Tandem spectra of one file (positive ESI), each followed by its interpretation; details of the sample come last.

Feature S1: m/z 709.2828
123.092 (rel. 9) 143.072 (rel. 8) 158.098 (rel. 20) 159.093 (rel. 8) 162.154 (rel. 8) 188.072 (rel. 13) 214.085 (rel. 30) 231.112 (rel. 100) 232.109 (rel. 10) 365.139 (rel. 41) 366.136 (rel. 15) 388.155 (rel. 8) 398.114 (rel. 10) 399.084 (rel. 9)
By mass alone: 123.092 C7H11N2+. Retention time: 2.1 min.

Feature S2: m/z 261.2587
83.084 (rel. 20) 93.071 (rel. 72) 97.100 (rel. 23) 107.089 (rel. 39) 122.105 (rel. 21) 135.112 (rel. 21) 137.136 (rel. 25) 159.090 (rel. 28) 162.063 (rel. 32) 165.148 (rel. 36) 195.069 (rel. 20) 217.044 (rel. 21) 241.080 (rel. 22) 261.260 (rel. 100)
Ion formula C19H33+; adduct and structure open. This scan alone may not settle the call. Retention time: 7.2 min.

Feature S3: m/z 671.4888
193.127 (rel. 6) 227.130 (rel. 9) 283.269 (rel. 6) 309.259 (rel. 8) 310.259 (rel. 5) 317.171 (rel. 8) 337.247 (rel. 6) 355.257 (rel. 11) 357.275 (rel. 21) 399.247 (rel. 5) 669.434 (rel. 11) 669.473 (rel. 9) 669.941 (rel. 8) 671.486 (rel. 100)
No annotation. Retention time: 8.6 min.

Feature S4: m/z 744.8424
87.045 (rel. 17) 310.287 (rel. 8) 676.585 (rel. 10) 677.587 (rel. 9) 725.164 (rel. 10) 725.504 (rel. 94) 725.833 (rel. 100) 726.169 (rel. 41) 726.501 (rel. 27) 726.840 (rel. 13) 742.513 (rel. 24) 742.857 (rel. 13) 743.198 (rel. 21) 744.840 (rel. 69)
By mass alone: 87.045 C4H7O2+. Retention time: 10.9 min.

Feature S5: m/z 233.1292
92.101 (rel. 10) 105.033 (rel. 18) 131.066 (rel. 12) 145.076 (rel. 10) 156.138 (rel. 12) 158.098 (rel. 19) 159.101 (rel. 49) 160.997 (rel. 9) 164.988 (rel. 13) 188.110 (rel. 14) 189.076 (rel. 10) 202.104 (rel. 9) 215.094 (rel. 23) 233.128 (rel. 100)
By mass alone: 145.076 C9H9N2+. Retention time: 1.9 min.

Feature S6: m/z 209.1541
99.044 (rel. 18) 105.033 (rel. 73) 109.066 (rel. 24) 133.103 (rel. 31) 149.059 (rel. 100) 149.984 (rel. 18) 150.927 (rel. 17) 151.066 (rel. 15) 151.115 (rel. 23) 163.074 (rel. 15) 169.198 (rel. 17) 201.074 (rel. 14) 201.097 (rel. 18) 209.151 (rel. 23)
Ion formula probably C13H21O2+. This spectrum alone may not be enough to confirm it. Retention time: 2.2 min.

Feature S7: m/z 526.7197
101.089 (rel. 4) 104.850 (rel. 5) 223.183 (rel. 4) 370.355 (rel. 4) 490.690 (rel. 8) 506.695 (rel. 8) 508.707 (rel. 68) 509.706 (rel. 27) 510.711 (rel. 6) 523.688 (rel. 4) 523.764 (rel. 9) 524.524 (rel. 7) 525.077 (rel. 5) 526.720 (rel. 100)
Likely inorganic or metal-containing ion. Retention time: 9.7 min.

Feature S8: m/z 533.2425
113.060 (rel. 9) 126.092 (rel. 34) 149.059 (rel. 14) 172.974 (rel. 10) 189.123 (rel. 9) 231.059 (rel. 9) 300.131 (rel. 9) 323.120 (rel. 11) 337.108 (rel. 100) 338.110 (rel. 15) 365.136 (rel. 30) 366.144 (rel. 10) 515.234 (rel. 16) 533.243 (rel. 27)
By mass alone: 126.092 C7H12NO+, 113.060 C6H9O2+. Retention time: 1.6 min.

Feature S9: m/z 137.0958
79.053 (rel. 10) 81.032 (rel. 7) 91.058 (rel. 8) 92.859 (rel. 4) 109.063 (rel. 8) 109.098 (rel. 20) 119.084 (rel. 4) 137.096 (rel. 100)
Ion formula probably C9H13O+. Retention time: 3.4 min.

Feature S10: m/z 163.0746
105.033 (rel. 59)(C7H5O+ loss of C3H6O) 106.036 (rel. 8) 110.956 (rel. 3) 113.962 (rel. 4) 120.968 (rel. 4) 129.973 (rel. 5) 134.956 (rel. 4) 134.983 (rel. 6) 138.972 (rel. 8) 141.959 (rel. 4) 143.043 (rel. 8) 150.972 (rel. 5) 151.063 (rel. 7) 163.075 (rel. 100)(precursor)
C10H11O2+; most likely C10H10O2 as [M+H]+. No structure assigned. This scan alone may not settle the call. Retention time: 11.2 min.
Ranked candidates for C10H10O2 [M+H]+: Benzoylacetone, CC(=O)CC(=O)c1ccccc1: 0.22; Allyl benzoate, C=CCOC(=O)c1ccccc1: 0.10; 1-(7-methoxycyclohepta-1,3,4,6-tetraen-1-yl)ethanone, COC1=CC=C=CC=C1C(C)=O: 0.08; none of these: 0.60

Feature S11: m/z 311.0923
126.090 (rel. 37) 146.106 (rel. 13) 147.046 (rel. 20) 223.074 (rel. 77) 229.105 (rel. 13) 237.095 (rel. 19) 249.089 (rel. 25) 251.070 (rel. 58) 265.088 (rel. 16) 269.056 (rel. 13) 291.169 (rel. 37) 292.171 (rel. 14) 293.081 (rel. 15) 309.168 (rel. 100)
Ion formula probably C18H15O5+. Much of the strong signal is not assigned to this ion. Retention time: 3.0 min.

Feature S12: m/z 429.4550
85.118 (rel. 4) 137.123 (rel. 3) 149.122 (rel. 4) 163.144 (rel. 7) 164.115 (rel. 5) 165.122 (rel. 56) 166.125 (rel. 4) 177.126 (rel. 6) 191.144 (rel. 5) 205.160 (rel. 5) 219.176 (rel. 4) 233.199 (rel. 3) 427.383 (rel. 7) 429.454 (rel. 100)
By mass alone: 165.122 C6H17N2O3+, 163.144 C7H19N2O2+. Retention time: 9.7 min.

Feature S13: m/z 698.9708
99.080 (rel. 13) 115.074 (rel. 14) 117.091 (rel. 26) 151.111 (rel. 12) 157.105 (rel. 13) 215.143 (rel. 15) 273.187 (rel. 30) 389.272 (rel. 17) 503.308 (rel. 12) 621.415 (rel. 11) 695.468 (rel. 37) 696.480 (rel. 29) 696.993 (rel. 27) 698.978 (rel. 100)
By mass alone: 117.091 C6H13O2+, 99.080 C6H11O+. Retention time: 8.1 min.

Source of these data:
Source: Homo sapiens
Acquired on: maXis
Material: feces
Study: Danone fermentation study
Accession: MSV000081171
